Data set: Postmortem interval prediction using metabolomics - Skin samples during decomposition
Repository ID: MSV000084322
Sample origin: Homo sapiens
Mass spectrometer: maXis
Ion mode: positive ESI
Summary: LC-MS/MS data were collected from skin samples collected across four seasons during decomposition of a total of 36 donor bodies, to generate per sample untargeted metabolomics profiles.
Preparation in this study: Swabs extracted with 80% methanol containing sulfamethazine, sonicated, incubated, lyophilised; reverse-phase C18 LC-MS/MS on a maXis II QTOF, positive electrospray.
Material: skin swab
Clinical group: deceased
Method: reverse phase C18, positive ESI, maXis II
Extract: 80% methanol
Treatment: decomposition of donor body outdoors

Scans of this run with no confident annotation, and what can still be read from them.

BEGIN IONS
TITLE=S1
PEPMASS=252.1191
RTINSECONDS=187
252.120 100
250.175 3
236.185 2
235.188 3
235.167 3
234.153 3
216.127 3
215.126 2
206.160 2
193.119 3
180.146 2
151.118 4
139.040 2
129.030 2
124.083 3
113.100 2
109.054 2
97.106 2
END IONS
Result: The ion is C11H19NNaO4+. Another ion of the same compound would help confirm this.

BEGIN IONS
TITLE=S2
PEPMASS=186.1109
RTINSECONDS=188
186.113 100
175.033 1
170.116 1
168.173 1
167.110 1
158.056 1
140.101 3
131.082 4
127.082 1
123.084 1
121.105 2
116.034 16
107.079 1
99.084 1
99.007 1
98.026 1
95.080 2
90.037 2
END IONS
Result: Ion C9H16NO3+, likely [M+H]+ of C9H15NO3; structure open. This scan alone may not settle the call.
Annotated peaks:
  m/z 99.007 C4H3O3+ (loss of C5H13N)
  m/z 116.034 C4H6NO3+ (loss of C5H10)
  m/z 186.113 precursor

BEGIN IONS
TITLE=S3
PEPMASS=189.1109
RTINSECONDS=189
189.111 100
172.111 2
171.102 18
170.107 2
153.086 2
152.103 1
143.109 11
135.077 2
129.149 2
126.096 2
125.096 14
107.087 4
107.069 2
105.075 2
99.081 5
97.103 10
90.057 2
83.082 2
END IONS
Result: Tentatively Azelaic acid, O=C(O)CCCCCCCC(=O)O (C9H16O4, [M+H]+). Class: Fatty Acyls.
Annotated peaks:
  m/z 97.103 C7H13+ (loss of C2H4O4)
  m/z 99.081 C6H11O+ (loss of C3H6O3)
  m/z 107.069 C4H11O3+ (loss of C5H6O)
  m/z 107.087 C8H11+ (loss of CH6O4)
  m/z 125.096 C8H13O+ (loss of CH2O2 + H2O)
  m/z 171.102 C9H15O3+ (loss of H2O)
  m/z 189.111 precursor
Possible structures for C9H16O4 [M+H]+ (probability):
  Azelaic acid, O=C(O)CCCCCCCC(=O)O (0.65)
  not listed (0.35)

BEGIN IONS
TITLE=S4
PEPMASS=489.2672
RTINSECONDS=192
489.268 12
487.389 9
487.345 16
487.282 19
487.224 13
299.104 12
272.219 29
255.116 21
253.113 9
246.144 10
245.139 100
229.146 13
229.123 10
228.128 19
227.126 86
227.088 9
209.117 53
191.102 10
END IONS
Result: Ion formula probably C24H41O10+. This scan alone may not settle the call.
Annotated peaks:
  m/z 209.117 C12H17O3+
  m/z 227.088 C18H11+
  m/z 227.126 C12H19O4+
  m/z 229.123 C15H17O2+
  m/z 229.146 C12H21O4+
  m/z 245.139 C12H21O5+
  m/z 255.116 C20H15+
  m/z 489.268 precursor

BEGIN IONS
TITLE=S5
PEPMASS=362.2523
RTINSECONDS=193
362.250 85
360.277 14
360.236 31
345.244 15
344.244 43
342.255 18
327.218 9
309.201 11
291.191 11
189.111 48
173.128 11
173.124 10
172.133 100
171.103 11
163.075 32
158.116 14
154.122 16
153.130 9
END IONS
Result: Ion formula probably C18H36NO6+. The call may need more than this one scan.
Annotated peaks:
  m/z 154.122 C9H16NO+
  m/z 158.116 C8H16NO2+
  m/z 163.075 C10H11O2+
  m/z 171.103 C9H15O3+
  m/z 172.133 C9H18NO2+
  m/z 189.111 C9H17O4+
  m/z 327.218 C18H31O5+ (loss of H2O + NH3)
  m/z 344.244 C18H34NO5+ (loss of H2O)
  m/z 362.250 precursor

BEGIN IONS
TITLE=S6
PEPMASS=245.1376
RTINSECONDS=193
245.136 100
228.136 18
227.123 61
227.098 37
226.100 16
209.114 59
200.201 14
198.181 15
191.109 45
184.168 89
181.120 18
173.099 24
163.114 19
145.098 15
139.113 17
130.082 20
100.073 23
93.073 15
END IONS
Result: The ion is C12H21O5+. This scan alone may not settle the call.

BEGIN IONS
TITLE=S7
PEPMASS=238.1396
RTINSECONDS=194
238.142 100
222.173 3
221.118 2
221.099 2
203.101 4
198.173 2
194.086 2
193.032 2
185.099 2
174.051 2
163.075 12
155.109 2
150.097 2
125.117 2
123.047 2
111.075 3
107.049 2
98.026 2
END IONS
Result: The ion is C11H21NNaO3+. Another ion of the same compound would help confirm this.

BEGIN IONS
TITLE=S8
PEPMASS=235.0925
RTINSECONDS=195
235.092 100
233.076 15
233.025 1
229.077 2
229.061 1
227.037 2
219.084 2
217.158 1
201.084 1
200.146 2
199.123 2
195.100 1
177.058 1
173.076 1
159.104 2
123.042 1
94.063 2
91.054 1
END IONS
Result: Ion formula probably C11H16NaO4+. This scan alone may not settle the call.
